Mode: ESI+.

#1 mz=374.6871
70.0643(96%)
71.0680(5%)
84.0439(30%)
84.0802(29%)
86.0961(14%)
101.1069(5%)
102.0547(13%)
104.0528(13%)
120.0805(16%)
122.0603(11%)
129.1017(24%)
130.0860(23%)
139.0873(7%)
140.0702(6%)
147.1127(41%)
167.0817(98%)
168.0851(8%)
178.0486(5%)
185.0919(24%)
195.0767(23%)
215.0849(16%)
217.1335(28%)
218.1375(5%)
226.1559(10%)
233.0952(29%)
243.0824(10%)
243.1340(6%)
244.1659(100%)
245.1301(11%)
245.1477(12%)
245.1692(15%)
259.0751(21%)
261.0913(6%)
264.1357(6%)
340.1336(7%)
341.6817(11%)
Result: By mass alone: 147.1127 C6H15N2O2+, 140.0702 C7H10NO2+, 130.0860 C6H12NO2+, 129.1017 C6H13N2O+, 120.0805 C8H10N+, 102.0547 C4H8NO2+, 101.1069 C5H13N2+, 86.0961 C5H12N+, 84.0802 C5H10N+, 84.0439 C4H6NO+. No confident formula. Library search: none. It comes off at 250 s.

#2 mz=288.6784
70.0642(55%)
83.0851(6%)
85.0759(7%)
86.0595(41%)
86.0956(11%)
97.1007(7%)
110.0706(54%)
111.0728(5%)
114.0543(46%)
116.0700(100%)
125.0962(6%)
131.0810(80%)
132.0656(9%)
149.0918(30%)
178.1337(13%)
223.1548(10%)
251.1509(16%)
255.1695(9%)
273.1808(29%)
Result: By mass alone: 86.0956 C5H12N+, 86.0595 C4H8NO+, 85.0759 C4H9N2+, 83.0851 C6H11+. No confident formula. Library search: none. It comes off at 258 s.

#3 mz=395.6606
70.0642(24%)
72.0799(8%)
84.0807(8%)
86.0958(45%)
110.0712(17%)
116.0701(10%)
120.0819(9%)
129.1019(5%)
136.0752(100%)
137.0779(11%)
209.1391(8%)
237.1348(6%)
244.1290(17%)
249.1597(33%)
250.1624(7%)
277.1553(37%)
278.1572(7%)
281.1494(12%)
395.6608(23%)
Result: By mass alone: 136.0752 C8H10NO+, 129.1019 C6H13N2O+, 116.0701 C5H10NO2+, 110.0712 C5H8N3+, 86.0958 C5H12N+, 84.0807 C5H10N+. No confident formula. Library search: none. It comes off at 262 s.

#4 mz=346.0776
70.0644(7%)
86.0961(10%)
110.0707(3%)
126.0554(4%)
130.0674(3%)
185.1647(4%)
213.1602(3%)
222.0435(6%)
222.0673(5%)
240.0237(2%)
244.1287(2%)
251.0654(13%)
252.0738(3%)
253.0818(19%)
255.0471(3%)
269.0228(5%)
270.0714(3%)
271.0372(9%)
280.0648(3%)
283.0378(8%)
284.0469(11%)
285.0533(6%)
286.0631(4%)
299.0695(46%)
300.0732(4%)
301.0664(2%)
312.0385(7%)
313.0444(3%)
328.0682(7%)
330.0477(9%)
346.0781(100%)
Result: By mass alone: 110.0707 C5H8N3+, 86.0961 C5H12N+, 70.0644 C4H8N+. No confident formula. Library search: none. It comes off at 261 s.

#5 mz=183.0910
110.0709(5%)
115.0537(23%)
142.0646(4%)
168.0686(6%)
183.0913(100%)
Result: Tentatively Harman, Cc1nccc2c1[nH]c1ccccc12 (C12H10N2, [M+H]+). It comes off at 251 s.
Peak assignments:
183.0913 = precursor
142.0646 = C10H8N+ (C2H3N lost)
115.0537 = C9H7+ (C3H4N2 lost)
Ranked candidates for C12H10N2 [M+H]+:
Harman, Cc1nccc2c1[nH]c1ccccc12, p=0.53
not listed, p=0.47

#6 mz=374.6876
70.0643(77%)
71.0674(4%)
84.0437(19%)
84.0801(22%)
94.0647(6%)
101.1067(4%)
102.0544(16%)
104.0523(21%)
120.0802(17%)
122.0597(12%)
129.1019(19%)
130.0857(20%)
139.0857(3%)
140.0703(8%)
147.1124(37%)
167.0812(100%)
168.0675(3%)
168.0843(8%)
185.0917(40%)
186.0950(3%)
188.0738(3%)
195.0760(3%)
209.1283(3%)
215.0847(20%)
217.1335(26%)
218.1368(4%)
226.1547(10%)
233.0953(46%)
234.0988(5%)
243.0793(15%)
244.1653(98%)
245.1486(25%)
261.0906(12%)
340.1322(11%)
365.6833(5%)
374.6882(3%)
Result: By mass alone: 167.0812 C8H11N2O2+, 147.1124 C6H15N2O2+, 140.0703 C7H10NO2+, 130.0857 C6H12NO2+, 129.1019 C6H13N2O+, 122.0597 C7H8NO+, 120.0802 C8H10N+, 102.0544 C4H8NO2+, 94.0647 C6H8N+, 84.0801 C5H10N+, 84.0437 C4H6NO+. No confident formula. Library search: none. It comes off at 266 s.

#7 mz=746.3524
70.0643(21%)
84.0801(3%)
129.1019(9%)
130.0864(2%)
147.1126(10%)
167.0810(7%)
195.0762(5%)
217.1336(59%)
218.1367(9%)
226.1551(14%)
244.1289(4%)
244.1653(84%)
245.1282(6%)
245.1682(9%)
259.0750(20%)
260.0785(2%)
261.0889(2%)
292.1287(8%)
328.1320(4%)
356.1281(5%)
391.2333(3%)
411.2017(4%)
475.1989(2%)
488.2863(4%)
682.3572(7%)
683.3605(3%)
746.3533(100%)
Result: Likely formula C35H51N7O9S ([M+H]+, ion C35H52N7O9S+). Likely class: Polypeptides. It comes off at 251 s.
Peak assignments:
746.3533 = precursor
391.2333 = C20H31N4O4+
356.1281 = C16H18N7OS+
245.1282 = C14H17N2O2+
244.1653 = C11H22N3O3+
217.1336 = C13H17N2O+
195.0762 = C9H11N2O3+
167.0810 = C8H11N2O2+
147.1126 = C6H15N2O2+
129.1019 = C6H13N2O+
70.0643 = C4H8N+
Ranked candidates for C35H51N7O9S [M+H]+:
CS(=O)CCC(NC(=O)C1CCC(=O)N1)C(=O)N1CCCC1C(=O)NC(Cc1ccccc1)C(=O)N1CCCC1C(=O)NC(CCCCN)C(=O)O (in silico), p=0.20
not listed, p=0.80

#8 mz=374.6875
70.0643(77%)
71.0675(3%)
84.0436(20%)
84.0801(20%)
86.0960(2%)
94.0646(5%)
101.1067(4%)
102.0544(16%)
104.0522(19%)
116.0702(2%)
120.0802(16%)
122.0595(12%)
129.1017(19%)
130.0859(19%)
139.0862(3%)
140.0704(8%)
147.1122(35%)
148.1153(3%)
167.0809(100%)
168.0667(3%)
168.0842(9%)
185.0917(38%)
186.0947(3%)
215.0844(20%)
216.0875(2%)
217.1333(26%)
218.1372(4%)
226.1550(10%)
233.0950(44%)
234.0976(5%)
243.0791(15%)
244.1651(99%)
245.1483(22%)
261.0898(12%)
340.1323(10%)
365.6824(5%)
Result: By mass alone: 167.0809 C8H11N2O2+, 147.1122 C6H15N2O2+, 140.0704 C7H10NO2+, 130.0859 C6H12NO2+, 129.1017 C6H13N2O+, 122.0595 C7H8NO+, 120.0802 C8H10N+, 102.0544 C4H8NO2+, 94.0646 C6H8N+, 84.0801 C5H10N+, 84.0436 C4H6NO+. No confident formula. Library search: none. It comes off at 264 s.

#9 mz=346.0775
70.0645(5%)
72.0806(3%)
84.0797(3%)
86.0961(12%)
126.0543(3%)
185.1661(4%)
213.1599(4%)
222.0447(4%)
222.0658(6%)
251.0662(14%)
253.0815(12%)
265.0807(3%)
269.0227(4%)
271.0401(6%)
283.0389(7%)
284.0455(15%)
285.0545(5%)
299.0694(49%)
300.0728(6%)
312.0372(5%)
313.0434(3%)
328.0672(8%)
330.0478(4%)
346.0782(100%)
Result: Mass differences fit H2O to 328.0672. By mass alone: 126.0543 C6H8NO2+, 86.0961 C5H12N+, 72.0806 C4H10N+, 70.0645 C4H8N+. No confident formula. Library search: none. It comes off at 260 s.

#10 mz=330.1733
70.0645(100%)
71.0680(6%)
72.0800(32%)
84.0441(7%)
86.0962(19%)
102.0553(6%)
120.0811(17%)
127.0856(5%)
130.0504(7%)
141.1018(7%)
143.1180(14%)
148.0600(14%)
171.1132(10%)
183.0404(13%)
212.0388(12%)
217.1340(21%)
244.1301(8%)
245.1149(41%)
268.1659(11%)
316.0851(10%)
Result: By mass alone: 148.0600 C5H10NO4+, 141.1018 C7H13N2O+, 127.0856 C6H11N2O+, 86.0962 C5H12N+, 84.0441 C4H6NO+, 72.0800 C4H10N+, 70.0645 C4H8N+. No confident formula. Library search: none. It comes off at 267 s.

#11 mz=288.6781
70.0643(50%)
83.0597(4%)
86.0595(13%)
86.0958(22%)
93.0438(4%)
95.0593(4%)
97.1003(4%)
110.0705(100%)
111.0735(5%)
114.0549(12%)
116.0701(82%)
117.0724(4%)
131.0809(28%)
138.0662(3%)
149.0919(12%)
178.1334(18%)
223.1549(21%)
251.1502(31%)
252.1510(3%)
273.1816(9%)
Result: By mass alone: 86.0958 C5H12N+, 86.0595 C4H8NO+. No confident formula. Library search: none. It comes off at 260 s.

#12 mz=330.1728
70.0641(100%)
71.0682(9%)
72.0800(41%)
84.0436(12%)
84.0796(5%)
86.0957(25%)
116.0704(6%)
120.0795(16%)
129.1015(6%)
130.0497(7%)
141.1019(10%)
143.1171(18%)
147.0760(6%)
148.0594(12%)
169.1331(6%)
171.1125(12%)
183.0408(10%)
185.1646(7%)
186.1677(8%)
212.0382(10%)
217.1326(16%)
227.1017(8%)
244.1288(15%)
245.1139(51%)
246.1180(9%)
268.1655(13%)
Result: By mass alone: 171.1125 C8H15N2O2+, 147.0760 C5H11N2O3+, 143.1171 C7H15N2O+, 141.1019 C7H13N2O+, 130.0497 C5H8NO3+, 129.1015 C6H13N2O+, 116.0704 C5H10NO2+, 86.0957 C5H12N+, 84.0436 C4H6NO+, 72.0800 C4H10N+. No confident formula. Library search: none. It comes off at 270 s.

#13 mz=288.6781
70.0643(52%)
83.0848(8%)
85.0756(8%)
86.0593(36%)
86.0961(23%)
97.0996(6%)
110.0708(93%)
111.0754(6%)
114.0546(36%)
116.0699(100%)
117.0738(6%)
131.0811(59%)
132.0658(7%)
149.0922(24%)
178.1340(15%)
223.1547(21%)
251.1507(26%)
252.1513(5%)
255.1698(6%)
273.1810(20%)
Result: By mass alone: 86.0961 C5H12N+, 86.0593 C4H8NO+, 85.0756 C4H9N2+, 83.0848 C6H11+, 70.0643 C4H8N+. No confident formula. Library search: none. It comes off at 259 s.

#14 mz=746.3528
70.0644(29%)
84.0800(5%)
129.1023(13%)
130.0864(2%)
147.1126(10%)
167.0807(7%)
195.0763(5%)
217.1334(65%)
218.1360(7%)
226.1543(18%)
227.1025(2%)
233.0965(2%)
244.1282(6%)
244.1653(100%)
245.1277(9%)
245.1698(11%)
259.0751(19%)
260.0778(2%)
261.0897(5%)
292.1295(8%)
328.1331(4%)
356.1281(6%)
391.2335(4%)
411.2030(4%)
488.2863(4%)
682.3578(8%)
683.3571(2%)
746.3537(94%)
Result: Likely formula C35H51N7O9S ([M+H]+, ion C35H52N7O9S+). Likely class: Polypeptides. It comes off at 252 s.
Peak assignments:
746.3537 = precursor
356.1281 = C16H18N7OS+
292.1295 = C15H14N7+
245.1277 = C14H17N2O2+
244.1653 = C11H22N3O3+
244.1282 = C10H18N3O4+
226.1543 = C11H20N3O2+
217.1334 = C13H17N2O+
195.0763 = C9H11N2O3+
167.0807 = C8H11N2O2+
147.1126 = C6H15N2O2+
129.1023 = C6H13N2O+
84.0800 = C5H10N+
70.0644 = C4H8N+
Ranked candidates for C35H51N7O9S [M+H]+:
CS(=O)CCC(NC(=O)C1CCC(=O)N1)C(=O)N1CCCC1C(=O)NC(Cc1ccccc1)C(=O)N1CCCC1C(=O)NC(CCCCN)C(=O)O (in silico), p=0.20
not listed, p=0.80

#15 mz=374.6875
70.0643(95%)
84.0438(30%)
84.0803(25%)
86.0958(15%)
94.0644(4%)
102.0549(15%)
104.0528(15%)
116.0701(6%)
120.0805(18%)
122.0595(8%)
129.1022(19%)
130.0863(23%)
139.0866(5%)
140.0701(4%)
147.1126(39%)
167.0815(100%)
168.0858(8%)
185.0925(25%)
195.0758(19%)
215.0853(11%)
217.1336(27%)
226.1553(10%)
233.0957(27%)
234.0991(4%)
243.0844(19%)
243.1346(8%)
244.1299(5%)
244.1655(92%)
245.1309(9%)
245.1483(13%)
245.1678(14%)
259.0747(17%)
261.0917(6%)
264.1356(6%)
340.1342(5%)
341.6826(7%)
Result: By mass alone: 147.1126 C6H15N2O2+, 129.1022 C6H13N2O+, 122.0595 C7H8NO+, 120.0805 C8H10N+, 116.0701 C5H10NO2+, 102.0549 C4H8NO2+, 86.0958 C5H12N+, 84.0803 C5H10N+, 84.0438 C4H6NO+. No confident formula. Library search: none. It comes off at 249 s.

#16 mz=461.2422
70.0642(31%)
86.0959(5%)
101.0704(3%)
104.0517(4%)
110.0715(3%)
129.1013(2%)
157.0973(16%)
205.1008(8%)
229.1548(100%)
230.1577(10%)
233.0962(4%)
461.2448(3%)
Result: The ion is C20H37N4O6S+. It comes off at 248 s.

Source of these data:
Organism or sample type: Burkholderia cenocepacia
Instrument: impact II
Sample: extract: C18 SPE; genotype: wild type; method: positive mode, impact II; medium: M9 minimal medium; strain: J2315
Title: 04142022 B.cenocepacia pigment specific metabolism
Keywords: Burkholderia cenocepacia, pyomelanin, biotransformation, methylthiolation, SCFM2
